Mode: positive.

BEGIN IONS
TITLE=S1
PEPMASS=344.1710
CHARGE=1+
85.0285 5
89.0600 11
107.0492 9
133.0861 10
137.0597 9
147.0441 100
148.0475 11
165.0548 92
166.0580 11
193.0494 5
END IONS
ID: Best ion formula, uncertain: C16H26NO7+. The call may need more than this one scan. Observed at 1.7 min.
Peak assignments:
- 85.0285 C4H5O2+
- 89.0600 C4H9O2+
- 107.0492 C7H7O+
- 133.0861 C6H13O3+
- 147.0441 C9H7O2+ (loss of C7H19NO5)
- 165.0548 C9H9O3+ (loss of C7H17NO4)

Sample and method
Organism: Mus musculus
Acquired on: Q Exactive
Preparation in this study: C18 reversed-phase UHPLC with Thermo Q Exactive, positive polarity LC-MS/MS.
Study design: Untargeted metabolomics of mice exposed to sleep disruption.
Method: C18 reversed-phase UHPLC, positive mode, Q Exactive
Strain: C57BL/6N
Treatment: sleep disruption (group not specified)
Project: ONR MouseStudy
